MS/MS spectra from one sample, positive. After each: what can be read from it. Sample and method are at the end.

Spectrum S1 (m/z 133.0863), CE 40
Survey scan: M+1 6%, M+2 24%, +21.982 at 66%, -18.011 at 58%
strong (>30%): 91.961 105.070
Composition C6H13O3+; not identified further. A better scan would help confirm this. Some main peaks are unassigned, so the spectrum may be mixed. RT 1225 s.

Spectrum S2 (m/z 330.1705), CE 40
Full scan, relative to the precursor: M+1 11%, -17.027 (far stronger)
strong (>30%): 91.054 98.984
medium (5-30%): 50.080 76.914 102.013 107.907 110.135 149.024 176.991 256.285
Composition C19H24NO4+; not identified further. This ion alone may not settle the call. Some main peaks are unassigned, so the spectrum may be mixed. RT 1225 s.

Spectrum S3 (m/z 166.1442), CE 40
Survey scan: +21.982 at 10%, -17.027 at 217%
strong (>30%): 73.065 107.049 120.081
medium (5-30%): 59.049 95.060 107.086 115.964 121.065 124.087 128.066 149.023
C7H20NO3+; most likely C7H16O3 as [M+NH4]+. No structure assigned. RT 1228 s.

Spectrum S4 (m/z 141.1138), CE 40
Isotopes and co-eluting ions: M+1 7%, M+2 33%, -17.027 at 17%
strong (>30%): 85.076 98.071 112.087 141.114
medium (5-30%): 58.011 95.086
[M+H]+ of C6H12N4; probably Methenamine, C1N2CN3CN1CN(C2)C3 or a near isomer. Class: Diazinanes. Confidence 0.80. RT 1228 s.
Peaks:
  m/z 85.076 C4H9N2+ loss of C2H4N2
  m/z 98.071 C4H8N3+ loss of C2H5N
  m/z 112.087 C5H10N3+ loss of CH3N
  m/z 141.114 precursor
Possible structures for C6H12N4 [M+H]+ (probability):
  Methenamine, C1N2CN3CN1CN(C2)C3 0.36
  1,3,5,7-tetrazatricyclo[5.1.1.13,5]decane, C1N2CN1CN1CN(C1)C2 0.09
  1,2,3,4,5,6,7,8-octahydropyrazino[2,3-b]pyrazine, C1CNC2=C(N1)NCCN2 0.03
  not listed 0.52

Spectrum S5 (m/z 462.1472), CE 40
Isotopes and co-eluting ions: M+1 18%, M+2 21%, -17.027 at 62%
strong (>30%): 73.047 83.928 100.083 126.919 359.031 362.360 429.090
Likely siloxane background ion. Confidence 0.95. RT 1229 s.

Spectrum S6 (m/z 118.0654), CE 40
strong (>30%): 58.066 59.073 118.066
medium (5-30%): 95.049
Composition C8H8N+; not identified further. The spectrum may be mixed. RT 1229 s.

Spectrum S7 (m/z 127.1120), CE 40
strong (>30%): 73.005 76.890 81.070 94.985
Composition C8H15O+; not identified further. Some main peaks are unassigned, so the spectrum may be mixed. The spectrum may be mixed. RT 1231 s.

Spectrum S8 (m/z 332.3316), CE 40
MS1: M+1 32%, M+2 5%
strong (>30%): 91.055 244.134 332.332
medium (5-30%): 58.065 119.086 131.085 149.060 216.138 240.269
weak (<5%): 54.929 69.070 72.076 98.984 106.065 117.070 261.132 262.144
[M]+ of C23H42N; probably Benzyl-dimethyl-tetradecylammonium, CCCCCCCCCCCCCC[N+](C)(C)Cc1ccccc1 or a near isomer. Class: Benzene and substituted derivatives. Confidence 0.90. RT 1232 s.
Peaks:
  m/z 58.065 C3H8N+
  m/z 91.055 C7H7+
  m/z 117.070 C9H9+
  m/z 119.086 C9H11+
  m/z 131.085 C10H11+
  m/z 240.269 C16H34N+ loss of C7H8
  m/z 332.332 precursor
Possible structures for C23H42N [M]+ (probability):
  Benzyl-dimethyl-tetradecylammonium, CCCCCCCCCCCCCC[N+](C)(C)Cc1ccccc1 0.90
  not listed 0.10

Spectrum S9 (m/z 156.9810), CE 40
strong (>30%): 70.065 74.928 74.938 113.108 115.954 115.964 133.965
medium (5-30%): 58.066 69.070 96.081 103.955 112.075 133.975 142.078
Unknown. The spectrum may be mixed. RT 1233 s.

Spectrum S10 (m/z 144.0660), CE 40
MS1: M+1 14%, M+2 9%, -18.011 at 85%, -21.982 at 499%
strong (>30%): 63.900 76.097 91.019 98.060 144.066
Composition C6H10NO3+; not identified further. RT 1234 s.

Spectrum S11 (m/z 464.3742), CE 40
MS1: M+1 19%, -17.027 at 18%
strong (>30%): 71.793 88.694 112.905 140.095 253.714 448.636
Tentative composition C28H50NO4+. A better scan would help confirm this. Some main peaks are unassigned, so the spectrum may be mixed. RT 1234 s.

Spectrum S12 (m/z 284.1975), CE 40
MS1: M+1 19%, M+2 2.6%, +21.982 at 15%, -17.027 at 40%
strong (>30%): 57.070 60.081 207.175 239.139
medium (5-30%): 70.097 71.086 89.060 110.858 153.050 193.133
Tentative composition C14H26N3O3+. RT 1237 s.

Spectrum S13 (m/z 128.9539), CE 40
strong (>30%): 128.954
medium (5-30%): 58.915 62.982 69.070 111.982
Likely inorganic or metal-containing ion. Confidence 0.65. RT 1237 s.

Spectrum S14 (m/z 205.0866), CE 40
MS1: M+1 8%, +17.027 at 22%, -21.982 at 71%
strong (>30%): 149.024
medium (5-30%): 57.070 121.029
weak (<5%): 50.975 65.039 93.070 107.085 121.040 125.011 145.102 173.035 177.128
[M+H-H2O]+ of C12H14O4; probably Monobutyl phthalate, CCCCOC(=O)c1ccccc1C(=O)O or a near isomer. Class: Benzene and substituted derivatives. Confidence 0.85. RT 1238 s.
Peaks:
  m/z 57.070 C4H9+
  m/z 121.029 C7H5O2+ loss of C5H8O
  m/z 149.024 C8H5O3+ loss of C4H8
Possible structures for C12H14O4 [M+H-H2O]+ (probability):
  Monobutyl phthalate, CCCCOC(=O)c1ccccc1C(=O)O 0.40
  not listed 0.60

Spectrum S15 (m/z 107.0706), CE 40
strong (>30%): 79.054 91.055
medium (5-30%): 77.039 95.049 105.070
Tentative composition C4H11O3+. The spectrum may be mixed. RT 1247 s.

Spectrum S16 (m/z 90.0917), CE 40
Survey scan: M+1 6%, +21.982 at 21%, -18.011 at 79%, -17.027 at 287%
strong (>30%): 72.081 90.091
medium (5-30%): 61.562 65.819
Likely Dimethylethanolamine, CN(C)CCO (C4H11NO, [M+H]+). Class: Organonitrogen compounds. A better scan would help confirm this. Confidence 0.72. RT 1247 s.
Peaks:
  m/z 72.081 C4H10N+ loss of H2O
  m/z 90.091 precursor
Possible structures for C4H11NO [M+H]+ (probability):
  Dimethylethanolamine, CN(C)CCO 0.72
  not listed 0.28

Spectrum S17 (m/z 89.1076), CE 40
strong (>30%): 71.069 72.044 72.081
Tentative composition C4H13N2+. The spectrum may be mixed. RT 1249 s.

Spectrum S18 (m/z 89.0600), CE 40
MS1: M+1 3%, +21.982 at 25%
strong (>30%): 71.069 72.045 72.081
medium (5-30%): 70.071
Composition C4H9O2+; not identified further. May be an in-source fragment. RT 1253 s.

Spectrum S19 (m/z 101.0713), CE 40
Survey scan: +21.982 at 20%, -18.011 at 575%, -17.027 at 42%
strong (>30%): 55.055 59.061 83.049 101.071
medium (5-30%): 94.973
C4H9N2O+; most likely C4H8N2O as [M+H]+. No structure assigned. RT 1255 s.

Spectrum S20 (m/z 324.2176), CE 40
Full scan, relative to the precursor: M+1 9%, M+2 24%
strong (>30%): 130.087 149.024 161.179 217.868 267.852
Tentative composition C18H30NO4+. RT 1257 s.

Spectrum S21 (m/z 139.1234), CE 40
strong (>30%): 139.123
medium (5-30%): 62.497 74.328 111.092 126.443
Composition C8H15N2+; not identified further. A better scan would help confirm this. Confidence 0.95. The spectrum may be mixed. RT 1258 s.
Peaks:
  m/z 111.092 C6H11N2+ loss of C2H4
  m/z 139.123 precursor

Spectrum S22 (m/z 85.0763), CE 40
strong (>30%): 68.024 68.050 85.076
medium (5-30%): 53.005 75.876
Tentative composition C4H9N2+. May be an in-source fragment. RT 1260 s.

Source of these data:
MS platform: Thermo Q Exactive HF-X Orbitrap
Preparation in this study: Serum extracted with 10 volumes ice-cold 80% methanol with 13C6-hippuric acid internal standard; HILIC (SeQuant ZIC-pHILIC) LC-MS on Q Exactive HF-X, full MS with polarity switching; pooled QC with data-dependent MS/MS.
Run details: run type: pooled QC; method: positive ion data-dependent MS/MS; material: Blood (serum); chromatography: HILIC; SeQuant ZIC- pHILIC (150 x 2.1mm,5um)
Data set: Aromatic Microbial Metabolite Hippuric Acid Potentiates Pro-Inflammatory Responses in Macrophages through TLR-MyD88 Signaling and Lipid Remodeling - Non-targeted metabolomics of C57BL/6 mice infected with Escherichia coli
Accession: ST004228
